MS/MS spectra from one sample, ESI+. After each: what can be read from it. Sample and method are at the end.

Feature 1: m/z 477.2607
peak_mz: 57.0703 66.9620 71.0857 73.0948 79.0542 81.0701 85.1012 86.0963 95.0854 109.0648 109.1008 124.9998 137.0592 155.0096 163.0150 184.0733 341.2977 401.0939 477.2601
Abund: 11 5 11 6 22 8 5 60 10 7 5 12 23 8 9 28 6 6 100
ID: Small ions: 109.1008 C8H13+, 109.0648 C7H9O+, 95.0854 C7H11+, 86.0963 C5H12N+, 85.1012 C6H13+, 81.0701 C6H9+, 79.0542 C6H7+, 71.0857 C5H11+, 57.0703 C4H9+. Elutes at 7.7 min.

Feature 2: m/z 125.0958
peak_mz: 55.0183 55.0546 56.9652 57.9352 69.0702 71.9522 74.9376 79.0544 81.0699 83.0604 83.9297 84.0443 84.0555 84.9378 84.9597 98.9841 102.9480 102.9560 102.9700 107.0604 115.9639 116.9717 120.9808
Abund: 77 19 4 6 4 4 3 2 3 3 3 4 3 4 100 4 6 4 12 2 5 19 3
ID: The ion is C8H13O+. Elutes at 7.2 min.

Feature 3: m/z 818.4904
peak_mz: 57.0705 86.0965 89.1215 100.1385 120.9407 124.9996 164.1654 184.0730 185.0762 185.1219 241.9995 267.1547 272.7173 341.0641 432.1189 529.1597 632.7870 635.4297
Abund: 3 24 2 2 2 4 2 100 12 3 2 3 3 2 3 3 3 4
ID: Tentative composition C43H74NNaO10P+. Another ion of the same compound would help confirm this. Estimated probability 0.84. Elutes at 7.6 min.
Peak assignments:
- 86.0965 C5H12N+

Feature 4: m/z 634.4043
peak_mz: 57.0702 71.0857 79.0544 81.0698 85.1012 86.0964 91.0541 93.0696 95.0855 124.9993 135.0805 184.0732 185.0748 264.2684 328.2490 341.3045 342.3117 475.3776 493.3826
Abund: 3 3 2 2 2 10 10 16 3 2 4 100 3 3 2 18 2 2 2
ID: A weak lead: PC 24:2;O, C32H60NO9P, [M+H]+. Estimated probability 0.87. Elutes at 7.5 min.
Peak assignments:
- 86.0964 C5H12N+
- 91.0541 C7H7+
- 93.0696 C7H9+
- 135.0805 C9H11O+
- 184.0732 C5H15NO4P+
- 341.3045 C21H41O3+

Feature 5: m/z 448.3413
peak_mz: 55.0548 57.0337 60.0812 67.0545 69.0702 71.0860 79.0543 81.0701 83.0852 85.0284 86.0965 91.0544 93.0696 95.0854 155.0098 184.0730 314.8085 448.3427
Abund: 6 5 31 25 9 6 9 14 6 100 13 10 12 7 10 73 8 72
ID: Small ions: 95.0854 C7H11+, 93.0696 C7H9+, 91.0544 C7H7+, 86.0965 C5H12N+, 85.0284 C4H5O2+, 83.0852 C6H11+, 81.0701 C6H9+, 79.0543 C6H7+, 71.0860 C5H11+, 69.0702 C5H9+, 67.0545 C5H7+, 60.0812 C3H10N+, 57.0337 C3H5O+, 55.0548 C4H7+. Commonly read as 85.0284 (the acylcarnitine marker), though other structures fit. Elutes at 6.5 min.

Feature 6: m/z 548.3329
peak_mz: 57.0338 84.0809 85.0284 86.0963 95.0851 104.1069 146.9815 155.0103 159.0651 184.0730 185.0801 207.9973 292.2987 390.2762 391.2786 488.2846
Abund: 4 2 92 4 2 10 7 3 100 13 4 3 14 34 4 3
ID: A weak lead: PE O-22:3;O, C27H50NO8P, [M+H]+. Estimated probability 0.53. Elutes at 6.8 min.
Peak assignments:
- 85.0284 C4H5O2+
- 104.1069 C5H14NO+
- 159.0651 C7H11O4+
- 184.0730 C5H15NO4P+
- 292.2987 C20H38N+
- 390.2762 C20H41NO4P+

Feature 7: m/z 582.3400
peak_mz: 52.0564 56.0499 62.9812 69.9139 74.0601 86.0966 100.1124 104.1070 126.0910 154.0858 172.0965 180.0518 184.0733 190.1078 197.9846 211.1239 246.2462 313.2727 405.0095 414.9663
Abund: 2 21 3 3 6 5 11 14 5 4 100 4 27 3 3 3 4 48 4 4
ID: C27H53NO10P+; most likely C27H52NO10P as [M+H]+. No structure assigned. Likely class: Glycerophospholipids. Estimated probability 0.82. Elutes at 6.3 min.
Structure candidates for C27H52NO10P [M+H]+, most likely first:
- 0.46 CCCCCCCCCCCCCCCC(=O)OCC(O)COP(=O)(O)OCC(NC(=O)CCCC)C(=O)O
- 0.54 other
Peak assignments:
- 56.0499 C3H6N+
- 74.0601 C3H8NO+
- 86.0966 C5H12N+
- 100.1124 C6H14N+
- 104.1070 C5H14NO+
- 126.0910 C7H12NO+
- 154.0858 C8H12NO2+
- 172.0965 C8H14NO3+
- 184.0733 C5H15NO4P+
- 313.2727 C19H37O3+

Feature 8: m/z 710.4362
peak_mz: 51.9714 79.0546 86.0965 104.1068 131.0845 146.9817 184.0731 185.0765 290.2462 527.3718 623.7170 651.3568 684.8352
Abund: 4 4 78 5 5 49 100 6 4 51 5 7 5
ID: Tentative composition C36H66NNaO9P+. Another ion of the same compound would help confirm this. Estimated probability 0.60. Elutes at 7.3 min.
Peak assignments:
- 79.0546 C6H7+
- 86.0965 C5H12N+
- 104.1068 C5H14NO+
- 131.0845 C10H11+
- 146.9817 C2H5NaO4P+

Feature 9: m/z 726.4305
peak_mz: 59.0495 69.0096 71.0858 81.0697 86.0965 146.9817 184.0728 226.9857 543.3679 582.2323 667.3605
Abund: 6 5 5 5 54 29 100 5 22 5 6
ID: Tentative composition C36H66NNaO10P+. Likely class: Glycerophospholipids. Estimated probability 0.79. Elutes at 7.3 min.
Peak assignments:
- 59.0495 C3H7O+
- 71.0858 C5H11+
- 81.0697 C6H9+
- 86.0965 C5H12N+
- 146.9817 C2H5NaO4P+
- 543.3679 C33H51O6+

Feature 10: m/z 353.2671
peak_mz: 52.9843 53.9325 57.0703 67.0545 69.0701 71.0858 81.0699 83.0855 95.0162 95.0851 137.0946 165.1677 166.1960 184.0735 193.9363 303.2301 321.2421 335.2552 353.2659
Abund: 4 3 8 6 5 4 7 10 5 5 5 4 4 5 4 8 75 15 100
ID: Precursor loses CH4O to 321.2421. Formula candidates: C21H37O4+ (score 0.92, explains 58%). The first would be C21H36O4 as [M+H]+. If C21H37O4+: main product ions: 321.2421 C20H33O3+, 95.0851 C7H11+, 83.0855 C6H11+, 81.0699 C6H9+, 71.0858 C5H11+, 69.0701 C5H9+, 67.0545 C5H7+, 57.0703 C4H9+. Elutes at 7.7 min.

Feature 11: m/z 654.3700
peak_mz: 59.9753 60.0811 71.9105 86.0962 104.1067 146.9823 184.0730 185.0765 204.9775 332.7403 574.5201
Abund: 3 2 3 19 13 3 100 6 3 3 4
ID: Tentative composition C32H58NNaO9P+. Another ion of the same compound would help confirm this. Estimated probability 0.69. Elutes at 6.3 min.
Peak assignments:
- 86.0962 C5H12N+
- 104.1067 C5H14NO+

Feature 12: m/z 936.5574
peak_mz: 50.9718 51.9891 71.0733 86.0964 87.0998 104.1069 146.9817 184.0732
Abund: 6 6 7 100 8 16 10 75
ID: Small ions: 104.1069 C5H14NO+, 86.0964 C5H12N+. Commonly read as 104.1069 (choline), though other structures fit. Elutes at 7.3 min.

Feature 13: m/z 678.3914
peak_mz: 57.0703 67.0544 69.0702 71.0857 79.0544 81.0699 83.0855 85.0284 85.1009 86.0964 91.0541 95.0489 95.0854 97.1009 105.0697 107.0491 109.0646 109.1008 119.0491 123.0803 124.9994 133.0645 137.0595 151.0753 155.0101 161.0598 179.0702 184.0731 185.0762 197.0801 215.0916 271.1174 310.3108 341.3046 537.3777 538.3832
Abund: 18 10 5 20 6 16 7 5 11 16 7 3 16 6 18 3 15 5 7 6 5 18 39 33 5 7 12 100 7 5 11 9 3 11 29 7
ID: Small ions: 123.0803 C8H11O+, 109.1008 C8H13+, 109.0646 C7H9O+, 105.0697 C8H9+, 97.1009 C7H13+, 95.0854 C7H11+, 91.0541 C7H7+, 86.0964 C5H12N+, 85.1009 C6H13+, 83.0855 C6H11+, 81.0699 C6H9+, 79.0544 C6H7+, 71.0857 C5H11+, 69.0702 C5H9+, 67.0544 C5H7+, 57.0703 C4H9+. Formula candidates: C33H57N3NaO10+ (score 0.17, explains 100%). Elutes at 7.2 min.

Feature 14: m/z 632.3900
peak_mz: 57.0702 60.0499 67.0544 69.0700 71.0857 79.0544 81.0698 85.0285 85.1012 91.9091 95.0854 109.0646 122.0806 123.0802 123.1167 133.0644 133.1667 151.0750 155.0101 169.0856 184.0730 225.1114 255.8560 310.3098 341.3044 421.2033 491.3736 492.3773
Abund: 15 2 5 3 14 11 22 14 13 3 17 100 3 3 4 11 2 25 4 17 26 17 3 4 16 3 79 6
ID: Tentative composition C32H59NO9P+. Estimated probability 0.69. Elutes at 7.5 min.
Peak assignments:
- 57.0702 C4H9+
- 67.0544 C5H7+
- 71.0857 C5H11+
- 79.0544 C6H7+
- 81.0698 C6H9+
- 85.0285 C4H5O2+
- 85.1012 C6H13+
- 95.0854 C7H11+
- 109.0646 C7H9O+
- 133.0644 C9H9O+
- 151.0750 C9H11O2+
- 155.0101 C3H8O5P+
- 169.0856 C9H13O3+
- 184.0730 C5H15NO4P+
- 225.1114 C12H17O4+
- 341.3044 C21H41O3+
- 491.3736 C30H51O5+

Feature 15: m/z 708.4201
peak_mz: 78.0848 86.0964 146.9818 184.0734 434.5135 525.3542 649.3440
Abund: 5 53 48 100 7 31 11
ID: Small ions: 86.0964 C5H12N+. Formula candidates: C36H64NNaO9P+ (score 0.21, explains 87%). Elutes at 7.7 min.

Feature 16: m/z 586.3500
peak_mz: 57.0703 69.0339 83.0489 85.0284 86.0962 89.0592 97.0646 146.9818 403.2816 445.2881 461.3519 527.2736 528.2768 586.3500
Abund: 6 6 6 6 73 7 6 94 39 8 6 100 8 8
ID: Small ions: 97.0646 C6H9O+, 89.0592 C4H9O2+, 86.0962 C5H12N+, 85.0284 C4H5O2+, 83.0489 C5H7O+, 69.0339 C4H5O+, 57.0703 C4H9+. Commonly read as 86.0962 (leucine or isoleucine immonium), though other structures fit. Elutes at 6.7 min.

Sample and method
Organism: Mus musculus
Instrument: Q Exactive
Preparation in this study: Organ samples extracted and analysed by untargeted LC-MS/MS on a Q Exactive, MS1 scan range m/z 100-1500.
Sample: material: heart; sex: female
Study: ABX 3D Mouse Plates 22-28
Tags: 3DMouse
